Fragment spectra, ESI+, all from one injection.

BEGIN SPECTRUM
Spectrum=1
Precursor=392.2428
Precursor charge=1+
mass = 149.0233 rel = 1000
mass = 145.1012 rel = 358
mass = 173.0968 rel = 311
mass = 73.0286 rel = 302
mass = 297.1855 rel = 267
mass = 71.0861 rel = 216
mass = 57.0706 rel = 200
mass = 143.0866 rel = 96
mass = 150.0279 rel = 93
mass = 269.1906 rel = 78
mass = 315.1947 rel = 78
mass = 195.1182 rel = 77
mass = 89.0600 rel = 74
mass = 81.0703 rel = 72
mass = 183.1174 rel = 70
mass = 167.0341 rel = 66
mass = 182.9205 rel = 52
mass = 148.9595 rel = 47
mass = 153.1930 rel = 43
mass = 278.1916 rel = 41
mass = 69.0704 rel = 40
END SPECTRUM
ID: Ion C22H34NO5+, likely [M+NH4]+ of C22H30O5; structure open. It comes off at 5.9 min.

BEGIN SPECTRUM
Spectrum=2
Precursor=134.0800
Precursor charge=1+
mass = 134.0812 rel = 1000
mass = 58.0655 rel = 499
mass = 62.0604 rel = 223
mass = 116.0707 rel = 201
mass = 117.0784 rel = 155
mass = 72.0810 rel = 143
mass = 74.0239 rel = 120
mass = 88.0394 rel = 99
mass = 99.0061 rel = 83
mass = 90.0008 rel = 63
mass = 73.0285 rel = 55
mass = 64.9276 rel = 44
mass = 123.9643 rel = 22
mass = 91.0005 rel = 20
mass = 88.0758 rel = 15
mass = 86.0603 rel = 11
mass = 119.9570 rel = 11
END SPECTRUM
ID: Precursor loses H2O to 116.0707, C2H6O to 88.0394. Fragments with one fitting formula: 116.0707 C5H10NO2+, 62.0604 C2H8NO+, 58.0655 C3H8N+. It comes off at 6.1 min.

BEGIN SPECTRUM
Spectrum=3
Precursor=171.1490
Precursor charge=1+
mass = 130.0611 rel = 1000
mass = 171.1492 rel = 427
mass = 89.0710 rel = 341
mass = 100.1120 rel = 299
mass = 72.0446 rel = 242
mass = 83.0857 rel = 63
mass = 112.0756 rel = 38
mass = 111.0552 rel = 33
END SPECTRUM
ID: Ion C9H19N2O+, likely [M+H]+ of C9H18N2O; structure open. It comes off at 6.0 min.

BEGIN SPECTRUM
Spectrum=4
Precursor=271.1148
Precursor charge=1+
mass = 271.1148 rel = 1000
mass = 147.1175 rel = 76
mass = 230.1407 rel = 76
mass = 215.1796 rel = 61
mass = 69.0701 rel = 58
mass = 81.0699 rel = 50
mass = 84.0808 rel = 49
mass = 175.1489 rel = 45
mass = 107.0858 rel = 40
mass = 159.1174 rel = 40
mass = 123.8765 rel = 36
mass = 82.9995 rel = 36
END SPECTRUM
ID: Likely inorganic or metal-containing ion. This scan alone may not settle the call. It comes off at 5.9 min.

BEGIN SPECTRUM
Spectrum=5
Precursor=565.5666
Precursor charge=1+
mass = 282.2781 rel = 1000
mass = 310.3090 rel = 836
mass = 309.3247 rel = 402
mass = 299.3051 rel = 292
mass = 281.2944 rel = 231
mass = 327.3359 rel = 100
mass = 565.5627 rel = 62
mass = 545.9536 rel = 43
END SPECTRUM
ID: Fragments: 310.3090 C20H40NO+, 299.3051 C18H39N2O+, 282.2781 C18H36NO+, 281.2944 C18H37N2+. [M+H]+ of C36H72N2O2; probably N-[2-(hexadecanoylamino)ethyl]octadecanamide, CCCCCCCCCCCCCCCCCC(=O)NCCNC(=O)CCCCCCCCCCCCCCC or a near isomer. It comes off at 6.1 min.
Chance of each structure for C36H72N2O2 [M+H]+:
- N-[2-(hexadecanoylamino)ethyl]octadecanamide, CCCCCCCCCCCCCCCCCC(=O)NCCNC(=O)CCCCCCCCCCCCCCC, p=73%
- none of these, p=27%

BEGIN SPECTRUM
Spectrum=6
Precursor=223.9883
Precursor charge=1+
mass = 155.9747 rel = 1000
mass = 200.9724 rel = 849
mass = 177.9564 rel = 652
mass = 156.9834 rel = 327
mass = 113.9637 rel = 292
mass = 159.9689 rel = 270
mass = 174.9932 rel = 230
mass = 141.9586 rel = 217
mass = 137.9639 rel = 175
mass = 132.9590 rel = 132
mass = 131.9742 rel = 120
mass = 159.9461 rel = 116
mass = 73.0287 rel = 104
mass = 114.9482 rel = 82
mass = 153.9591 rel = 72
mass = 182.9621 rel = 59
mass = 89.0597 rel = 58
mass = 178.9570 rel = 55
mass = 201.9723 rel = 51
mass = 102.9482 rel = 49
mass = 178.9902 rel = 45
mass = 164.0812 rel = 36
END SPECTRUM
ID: Likely inorganic or metal-containing ion. It comes off at 5.6 min.

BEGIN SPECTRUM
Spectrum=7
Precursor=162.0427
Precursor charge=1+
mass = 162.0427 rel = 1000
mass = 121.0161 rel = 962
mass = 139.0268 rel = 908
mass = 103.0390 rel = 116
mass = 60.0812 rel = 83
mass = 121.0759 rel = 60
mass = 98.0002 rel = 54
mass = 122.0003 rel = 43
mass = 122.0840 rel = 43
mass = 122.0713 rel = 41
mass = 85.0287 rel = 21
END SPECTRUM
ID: Reads as calcium adduct ion (CaC2H10N4O2+). It comes off at 5.8 min.

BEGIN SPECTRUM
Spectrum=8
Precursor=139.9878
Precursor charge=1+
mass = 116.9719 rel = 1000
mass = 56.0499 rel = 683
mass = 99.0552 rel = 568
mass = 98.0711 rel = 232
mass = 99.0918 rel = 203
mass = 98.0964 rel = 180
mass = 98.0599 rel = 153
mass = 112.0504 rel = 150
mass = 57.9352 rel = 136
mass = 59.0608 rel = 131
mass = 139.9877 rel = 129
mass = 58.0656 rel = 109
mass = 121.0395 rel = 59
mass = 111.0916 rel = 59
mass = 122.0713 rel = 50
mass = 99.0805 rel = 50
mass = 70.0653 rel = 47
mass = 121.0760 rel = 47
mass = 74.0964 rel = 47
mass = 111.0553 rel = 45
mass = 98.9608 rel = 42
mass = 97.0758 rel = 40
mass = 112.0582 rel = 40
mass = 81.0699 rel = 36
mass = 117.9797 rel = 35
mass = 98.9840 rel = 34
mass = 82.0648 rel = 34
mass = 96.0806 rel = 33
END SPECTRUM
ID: No annotation. It comes off at 6.1 min.

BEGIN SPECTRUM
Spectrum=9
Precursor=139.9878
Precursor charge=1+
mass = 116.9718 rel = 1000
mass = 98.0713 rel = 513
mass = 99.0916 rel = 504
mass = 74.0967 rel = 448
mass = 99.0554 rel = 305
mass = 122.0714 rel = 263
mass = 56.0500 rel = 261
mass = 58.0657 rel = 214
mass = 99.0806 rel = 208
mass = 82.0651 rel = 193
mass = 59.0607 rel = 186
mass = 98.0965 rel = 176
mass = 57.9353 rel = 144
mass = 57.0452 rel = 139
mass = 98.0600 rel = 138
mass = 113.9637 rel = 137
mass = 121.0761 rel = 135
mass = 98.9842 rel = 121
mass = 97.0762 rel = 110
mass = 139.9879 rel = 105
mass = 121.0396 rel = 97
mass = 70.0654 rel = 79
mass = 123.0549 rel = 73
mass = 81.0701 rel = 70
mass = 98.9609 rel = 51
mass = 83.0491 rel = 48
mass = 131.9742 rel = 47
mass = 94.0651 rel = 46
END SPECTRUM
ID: Not annotated. It comes off at 5.7 min.

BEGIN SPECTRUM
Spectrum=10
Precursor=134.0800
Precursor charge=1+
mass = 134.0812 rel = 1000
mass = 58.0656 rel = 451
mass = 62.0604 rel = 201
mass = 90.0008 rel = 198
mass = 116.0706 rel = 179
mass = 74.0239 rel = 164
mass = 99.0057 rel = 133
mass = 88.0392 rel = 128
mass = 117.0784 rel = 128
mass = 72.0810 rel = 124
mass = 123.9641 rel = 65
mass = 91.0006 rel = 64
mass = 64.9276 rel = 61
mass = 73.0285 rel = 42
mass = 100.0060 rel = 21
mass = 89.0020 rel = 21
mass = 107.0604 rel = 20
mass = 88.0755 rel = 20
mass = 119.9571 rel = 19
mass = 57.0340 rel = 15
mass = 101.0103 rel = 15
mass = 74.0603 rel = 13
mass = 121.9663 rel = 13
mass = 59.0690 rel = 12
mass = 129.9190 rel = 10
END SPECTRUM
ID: Precursor loses H2O to 116.0706, C2H6O to 88.0392. Fragments with one fitting formula: 116.0706 C5H10NO2+, 62.0604 C2H8NO+, 58.0656 C3H8N+. It comes off at 5.9 min.

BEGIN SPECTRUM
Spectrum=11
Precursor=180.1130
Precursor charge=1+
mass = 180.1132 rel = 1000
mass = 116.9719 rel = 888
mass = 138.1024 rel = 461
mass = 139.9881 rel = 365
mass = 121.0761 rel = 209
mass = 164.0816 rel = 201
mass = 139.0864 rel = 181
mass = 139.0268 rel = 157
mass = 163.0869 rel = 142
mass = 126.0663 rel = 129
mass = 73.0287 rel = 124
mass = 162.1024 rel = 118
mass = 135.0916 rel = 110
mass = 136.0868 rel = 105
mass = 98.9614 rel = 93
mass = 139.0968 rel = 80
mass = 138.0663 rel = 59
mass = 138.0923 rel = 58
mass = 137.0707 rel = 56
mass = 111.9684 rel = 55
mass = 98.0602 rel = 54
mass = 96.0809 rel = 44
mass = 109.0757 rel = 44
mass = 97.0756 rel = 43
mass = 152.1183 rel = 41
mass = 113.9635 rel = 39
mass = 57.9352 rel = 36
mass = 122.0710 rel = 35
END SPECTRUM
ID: Precursor loses NH3 to 163.0869, H2O to 162.1024, C2H2O to 138.1024, CH3NO to 135.0916. Ion formula probably C9H14N3O+. This scan alone may not settle the call. It comes off at 5.9 min.

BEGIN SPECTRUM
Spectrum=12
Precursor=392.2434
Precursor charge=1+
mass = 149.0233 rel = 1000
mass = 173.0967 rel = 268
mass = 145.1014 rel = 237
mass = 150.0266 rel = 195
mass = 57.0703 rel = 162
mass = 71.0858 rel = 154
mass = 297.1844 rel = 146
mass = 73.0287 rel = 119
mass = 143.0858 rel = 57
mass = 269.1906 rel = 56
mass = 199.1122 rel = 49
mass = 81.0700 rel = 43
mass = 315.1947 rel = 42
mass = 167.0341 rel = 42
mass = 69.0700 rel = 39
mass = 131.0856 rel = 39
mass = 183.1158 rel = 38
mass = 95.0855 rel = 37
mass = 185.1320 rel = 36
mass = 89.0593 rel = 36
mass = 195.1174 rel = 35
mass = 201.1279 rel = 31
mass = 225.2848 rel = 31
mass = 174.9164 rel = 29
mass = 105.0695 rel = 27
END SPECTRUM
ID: Ion C22H34NO5+, likely [M+NH4]+ of C22H30O5; structure open. It comes off at 5.7 min.

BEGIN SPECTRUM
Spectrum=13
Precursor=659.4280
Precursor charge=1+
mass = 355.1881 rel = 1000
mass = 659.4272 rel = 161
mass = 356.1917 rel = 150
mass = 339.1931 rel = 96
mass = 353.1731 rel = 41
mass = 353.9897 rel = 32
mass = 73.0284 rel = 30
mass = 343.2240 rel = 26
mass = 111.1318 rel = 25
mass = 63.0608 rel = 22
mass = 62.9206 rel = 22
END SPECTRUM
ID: Ion formula probably C40H60NaO6+. It comes off at 5.6 min.

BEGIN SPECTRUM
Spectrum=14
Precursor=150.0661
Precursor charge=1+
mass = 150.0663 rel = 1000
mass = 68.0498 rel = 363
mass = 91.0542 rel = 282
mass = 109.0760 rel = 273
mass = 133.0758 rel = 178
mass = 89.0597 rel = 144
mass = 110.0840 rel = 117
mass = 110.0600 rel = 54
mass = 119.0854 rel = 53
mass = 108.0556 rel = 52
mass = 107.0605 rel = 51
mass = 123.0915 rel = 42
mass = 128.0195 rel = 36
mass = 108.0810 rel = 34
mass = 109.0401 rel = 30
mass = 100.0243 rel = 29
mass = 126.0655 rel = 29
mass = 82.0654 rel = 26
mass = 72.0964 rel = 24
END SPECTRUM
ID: Precursor loses C2H2O to 108.0556, HNCO to 107.0605. Ion formula probably C7H8N3O+. It comes off at 6.1 min.

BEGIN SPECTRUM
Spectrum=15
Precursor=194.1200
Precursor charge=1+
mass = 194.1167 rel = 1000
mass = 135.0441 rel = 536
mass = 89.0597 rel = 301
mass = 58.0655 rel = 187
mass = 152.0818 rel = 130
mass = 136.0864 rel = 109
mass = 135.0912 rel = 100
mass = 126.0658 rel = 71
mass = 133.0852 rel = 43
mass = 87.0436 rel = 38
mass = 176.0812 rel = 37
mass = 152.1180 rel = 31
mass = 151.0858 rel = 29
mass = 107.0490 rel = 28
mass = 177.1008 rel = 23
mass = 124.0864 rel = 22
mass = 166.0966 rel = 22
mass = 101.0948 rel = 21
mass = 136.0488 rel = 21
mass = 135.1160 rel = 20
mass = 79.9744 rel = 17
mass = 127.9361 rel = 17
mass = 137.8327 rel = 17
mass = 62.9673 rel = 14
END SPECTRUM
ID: Ion C11H16NO2+, likely [M+H]+ of C11H15NO2; structure open. It comes off at 6.1 min.

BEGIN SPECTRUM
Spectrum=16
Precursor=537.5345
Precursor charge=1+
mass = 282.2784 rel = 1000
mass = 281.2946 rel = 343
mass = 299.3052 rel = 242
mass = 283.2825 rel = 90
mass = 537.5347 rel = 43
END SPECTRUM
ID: Tentatively N-[2-(hexadecanoylamino)ethyl]hexadecanamide, CCCCCCCCCCCCCCCC(=O)NCCNC(=O)CCCCCCCCCCCCCCC or a related isomer (C34H68N2O2, [M+H]+). Class: Fatty Acyls. It comes off at 5.8 min.
Chance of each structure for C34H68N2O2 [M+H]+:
- N-[2-(hexadecanoylamino)ethyl]hexadecanamide, CCCCCCCCCCCCCCCC(=O)NCCNC(=O)CCCCCCCCCCCCCCC, p=68%
- none of these, p=32%

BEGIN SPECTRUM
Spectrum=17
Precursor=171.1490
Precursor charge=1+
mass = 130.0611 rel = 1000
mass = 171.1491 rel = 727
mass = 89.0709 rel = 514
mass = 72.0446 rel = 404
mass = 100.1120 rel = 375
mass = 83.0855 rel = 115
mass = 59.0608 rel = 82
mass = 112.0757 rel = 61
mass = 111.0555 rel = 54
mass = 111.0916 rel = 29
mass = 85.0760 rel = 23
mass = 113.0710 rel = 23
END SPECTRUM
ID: Ion C9H19N2O+, likely [M+H]+ of C9H18N2O; structure open. It comes off at 5.7 min.
Chance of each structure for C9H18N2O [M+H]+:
- 3-amino-N-cyclohexylpropanamide, NCCC(=O)NC1CCCCC1, p=21%
- 3-amino-N-(1-methylcyclopentyl)propanamide, CC1(NC(=O)CCN)CCCC1, p=5%
- 2-amino-N-cyclohexylpropanamide, CC(N)C(=O)NC1CCCCC1, p=3%
- 3-Cyclohexyl-1,1-dimethylurea, CN(C)C(=O)NC1CCCCC1, p=3%
- none of these, p=68%

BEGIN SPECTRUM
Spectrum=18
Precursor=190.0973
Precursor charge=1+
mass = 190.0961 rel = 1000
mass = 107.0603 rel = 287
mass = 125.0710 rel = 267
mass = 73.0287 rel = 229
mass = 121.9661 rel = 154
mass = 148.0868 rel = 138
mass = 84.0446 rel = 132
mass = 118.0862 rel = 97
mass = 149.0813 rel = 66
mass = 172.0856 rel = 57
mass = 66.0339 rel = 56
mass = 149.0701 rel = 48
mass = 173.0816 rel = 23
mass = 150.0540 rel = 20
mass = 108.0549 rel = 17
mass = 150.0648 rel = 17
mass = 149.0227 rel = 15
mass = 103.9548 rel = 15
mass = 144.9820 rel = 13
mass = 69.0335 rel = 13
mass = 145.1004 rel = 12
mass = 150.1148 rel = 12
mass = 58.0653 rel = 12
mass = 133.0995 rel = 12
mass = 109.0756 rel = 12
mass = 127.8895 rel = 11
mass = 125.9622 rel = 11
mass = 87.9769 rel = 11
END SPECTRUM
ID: Precursor loses C2H2O to 148.0868. Fragment formulas: 149.0701 C8H9N2O+, 148.0868 C8H10N3+, 125.0710 C6H9N2O+, 107.0603 C6H7N2+, 84.0446 C4H6NO+, 66.0339 C4H4N+. Ion C10H12N3O+, likely [M+H]+ of C10H11N3O; structure open. It comes off at 5.6 min.
Chance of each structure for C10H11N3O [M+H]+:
- Cc1cc(C)n2c(=O)cc(C)nc2n1 (in silico), p=12%
- none of these, p=88%

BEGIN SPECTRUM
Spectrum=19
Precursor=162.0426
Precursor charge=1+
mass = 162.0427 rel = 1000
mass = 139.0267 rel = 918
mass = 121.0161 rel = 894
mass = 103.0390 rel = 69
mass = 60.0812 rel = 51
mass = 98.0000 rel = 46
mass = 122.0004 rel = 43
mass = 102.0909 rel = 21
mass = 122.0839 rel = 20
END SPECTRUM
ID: Reads as calcium adduct ion (CaC2H10N4O2+). It comes off at 6.0 min.

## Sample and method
Source given for the study: environmental samples
Instrument: Q Exactive
Preparation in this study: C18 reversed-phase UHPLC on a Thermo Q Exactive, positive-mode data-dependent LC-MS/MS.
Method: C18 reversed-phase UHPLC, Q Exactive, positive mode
Study: EMP 500 Metabolomics
Keywords: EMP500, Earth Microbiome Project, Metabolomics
